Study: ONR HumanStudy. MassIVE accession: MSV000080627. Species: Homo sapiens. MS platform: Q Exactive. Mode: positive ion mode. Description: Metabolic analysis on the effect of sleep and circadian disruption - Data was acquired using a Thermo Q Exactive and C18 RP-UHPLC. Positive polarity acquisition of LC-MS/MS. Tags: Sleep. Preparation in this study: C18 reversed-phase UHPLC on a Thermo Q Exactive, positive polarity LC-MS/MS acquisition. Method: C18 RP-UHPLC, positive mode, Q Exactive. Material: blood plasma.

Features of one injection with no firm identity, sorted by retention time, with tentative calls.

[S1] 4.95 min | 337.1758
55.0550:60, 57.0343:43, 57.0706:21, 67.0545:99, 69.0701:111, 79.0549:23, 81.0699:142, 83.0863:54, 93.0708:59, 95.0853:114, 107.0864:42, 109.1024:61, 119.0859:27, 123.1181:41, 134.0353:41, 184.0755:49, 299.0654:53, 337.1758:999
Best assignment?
Low-mass fragments fit 119.0859 C9H11+, 107.0864 C8H11+, 95.0853 C7H11+, 93.0708 C7H9+, 83.0863 C6H11+, 81.0699 C6H9+, 79.0549 C6H7+, 69.0701 C5H9+, 67.0545 C5H7+, 57.0706 C4H9+, 57.0343 C3H5O+, 55.0550 C4H7+. Ranked ion formulas (unconfirmed): C17H25N2O5+ 0.32.

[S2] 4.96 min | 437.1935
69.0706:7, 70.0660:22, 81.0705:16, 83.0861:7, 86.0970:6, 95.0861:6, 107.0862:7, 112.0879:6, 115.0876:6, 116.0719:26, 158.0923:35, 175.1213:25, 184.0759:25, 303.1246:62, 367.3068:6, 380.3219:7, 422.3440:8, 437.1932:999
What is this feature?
Low-mass fragments fit 115.0876 C5H11N2O+, 107.0862 C8H11+, 95.0861 C7H11+, 86.0970 C5H12N+, 83.0861 C6H11+, 81.0705 C6H9+, 70.0660 C4H8N+, 69.0706 C5H9+. Possible markers: 70.0660 (proline immonium).

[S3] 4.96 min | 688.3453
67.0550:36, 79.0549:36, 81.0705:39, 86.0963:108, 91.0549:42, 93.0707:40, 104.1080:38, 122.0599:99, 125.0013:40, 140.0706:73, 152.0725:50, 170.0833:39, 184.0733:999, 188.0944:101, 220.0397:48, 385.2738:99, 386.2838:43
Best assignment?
Tentatively CCC=CCC=CCC=CCC=CCC=CCC=CCCC(=O)OC(CO)COP(=O)(O)OCCNCC1(O)OCC(O)C(O)C1O or a related isomer (C33H54NO12P, [M+H]+). This scan alone may not settle the call.
Assigned peaks: 386.2838 = C21H41NO3P+ | 184.0733 = C5H15NO4P+ | 140.0706 = C7H10NO2+ | 122.0599 = C7H8NO+ | 93.0707 = C7H9+ | 91.0549 = C7H7+ | 86.0963 = C5H12N+
Possible structures for C33H54NO12P [M+H]+ (probability): CCC=CCC=CCC=CCC=CCC=CCC=CCCC(=O)OCC(O)COP(=O)(O)OCCNCC1(O)OCC(O)C(O)C1O: 0.26 | CCC=CCC=CCC=CCC=CCC=CCC=CCCC(=O)OC(CO)COP(=O)(O)OCCNCC1(O)OCC(O)C(O)C1O: 0.21 | not listed: 0.53

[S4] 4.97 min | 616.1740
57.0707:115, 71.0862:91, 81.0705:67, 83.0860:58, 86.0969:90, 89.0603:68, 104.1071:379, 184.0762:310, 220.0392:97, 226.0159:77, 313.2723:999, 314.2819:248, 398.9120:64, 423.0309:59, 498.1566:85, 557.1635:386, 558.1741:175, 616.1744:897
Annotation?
Low-mass fragments fit 104.1071 C5H14NO+, 89.0603 C4H9O2+, 86.0969 C5H12N+, 83.0860 C6H11+, 81.0705 C6H9+, 71.0862 C5H11+, 57.0707 C4H9+. Possible markers: 104.1071 (choline).

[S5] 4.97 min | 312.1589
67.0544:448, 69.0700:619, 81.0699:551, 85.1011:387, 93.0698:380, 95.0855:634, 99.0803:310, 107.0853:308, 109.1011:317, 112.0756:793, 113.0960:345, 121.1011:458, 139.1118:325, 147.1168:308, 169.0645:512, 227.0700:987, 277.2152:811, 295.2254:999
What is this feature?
Tentative composition C19H22NO3+. This scan alone may not settle the call.
Assigned peaks: 227.0700 = C14H11O3+ (loss of C5H11N) | 169.0645 = C12H9O+ (loss of C7H13NO2) | 147.1168 = C11H15+ (loss of C8H7NO3) | 139.1118 = C9H15O+ (loss of C10H7NO2) | 121.1011 = C9H13+ (loss of C10H9NO3) | 113.0960 = C7H13O+ (loss of C12H9NO2) | 112.0756 = C6H10NO+ | 109.1011 = C8H13+ | 107.0853 = C8H11+ | 99.0803 = C6H11O+ | 95.0855 = C7H11+ | 93.0698 = C7H9+ | 85.1011 = C6H13+ | 81.0699 = C6H9+ | 69.0700 = C5H9+ | 67.0544 = C5H7+

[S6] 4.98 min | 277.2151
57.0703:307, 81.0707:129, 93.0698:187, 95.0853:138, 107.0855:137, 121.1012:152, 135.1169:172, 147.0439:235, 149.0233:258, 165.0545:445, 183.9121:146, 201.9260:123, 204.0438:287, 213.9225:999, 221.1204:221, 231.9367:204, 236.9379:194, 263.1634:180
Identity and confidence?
Tentative composition C18H29O2+. This scan alone may not settle the call. Some main peaks are unassigned, so the spectrum may be mixed.

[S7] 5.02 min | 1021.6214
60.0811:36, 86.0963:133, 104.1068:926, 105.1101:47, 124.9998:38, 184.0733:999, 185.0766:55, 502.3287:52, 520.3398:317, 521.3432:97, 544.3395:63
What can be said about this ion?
Low-mass fragments fit 104.1068 C5H14NO+, 86.0963 C5H12N+. Possible markers: 104.1068 (choline).

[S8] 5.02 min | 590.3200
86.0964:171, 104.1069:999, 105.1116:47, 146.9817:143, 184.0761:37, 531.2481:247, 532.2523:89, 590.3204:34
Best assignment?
Tentatively the lipid LPC 22:6 (C30H50NO7P, [M+Na]+).
Assigned peaks: 590.3204 = C30H50NNaO7P+ precursor | 531.2481 = C27H41NaO7P+ (loss of C3H9N) | 146.9817 = C2H5NaO4P+ | 104.1069 = C5H14NO+ | 86.0964 = C5H12N+

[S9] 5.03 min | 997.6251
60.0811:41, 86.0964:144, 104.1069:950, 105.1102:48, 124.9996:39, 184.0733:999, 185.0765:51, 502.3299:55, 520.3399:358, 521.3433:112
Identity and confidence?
Low-mass fragments fit 104.1069 C5H14NO+, 86.0964 C5H12N+. Possible markers: 104.1069 (choline).

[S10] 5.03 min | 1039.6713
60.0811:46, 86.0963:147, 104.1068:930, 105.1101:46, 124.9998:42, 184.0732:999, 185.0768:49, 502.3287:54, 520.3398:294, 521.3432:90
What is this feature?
Tentative composition C52H101N2O14P2+.
Assigned peaks: 184.0732 = C5H15NO4P+ | 124.9998 = C2H6O4P+ | 104.1068 = C5H14NO+ | 86.0963 = C5H12N+ | 60.0811 = C3H10N+

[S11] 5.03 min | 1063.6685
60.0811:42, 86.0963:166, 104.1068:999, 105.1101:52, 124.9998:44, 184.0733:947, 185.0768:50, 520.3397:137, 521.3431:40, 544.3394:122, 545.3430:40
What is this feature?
Low-mass fragments fit 104.1068 C5H14NO+, 86.0963 C5H12N+. Possible markers: 104.1068 (choline).

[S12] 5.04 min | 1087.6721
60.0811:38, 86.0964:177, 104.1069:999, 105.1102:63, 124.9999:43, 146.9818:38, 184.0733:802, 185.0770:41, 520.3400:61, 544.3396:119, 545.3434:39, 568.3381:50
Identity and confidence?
Tentative composition C56H101N2O14P2+.
Assigned peaks: 184.0733 = C5H15NO4P+ | 124.9999 = C2H6O4P+ | 104.1069 = C5H14NO+ | 86.0964 = C5H12N+

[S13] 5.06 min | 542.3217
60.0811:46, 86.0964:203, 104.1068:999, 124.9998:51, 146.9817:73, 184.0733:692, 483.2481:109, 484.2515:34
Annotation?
Likely the lipid LPC 20:5 (C28H48NO7P, [M+H]+).
Assigned peaks: 483.2481 = C25H40O7P+ (loss of C3H9N) | 184.0733 = C5H15NO4P+ | 124.9998 = C2H6O4P+ | 104.1068 = C5H14NO+ | 86.0964 = C5H12N+ | 60.0811 = C3H10N+

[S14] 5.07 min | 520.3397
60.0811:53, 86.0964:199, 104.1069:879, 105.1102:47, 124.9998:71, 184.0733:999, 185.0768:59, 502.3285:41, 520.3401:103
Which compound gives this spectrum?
Ion C26H51NO7P+, likely [M+H]+ of C26H50NO7P; structure open.
Assigned peaks: 520.3401 = C26H51NO7P+ precursor | 502.3285 = C26H49NO6P+ (loss of H2O) | 184.0733 = C5H15NO4P+ | 124.9998 = C2H6O4P+ | 104.1069 = C5H14NO+ | 86.0964 = C5H12N+ | 60.0811 = C3H10N+

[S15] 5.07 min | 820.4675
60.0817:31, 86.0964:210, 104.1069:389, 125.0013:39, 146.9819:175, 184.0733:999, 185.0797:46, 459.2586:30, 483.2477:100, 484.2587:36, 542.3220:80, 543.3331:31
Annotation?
Low-mass fragments fit 104.1069 C5H14NO+, 86.0964 C5H12N+. Possible markers: 104.1069 (choline).
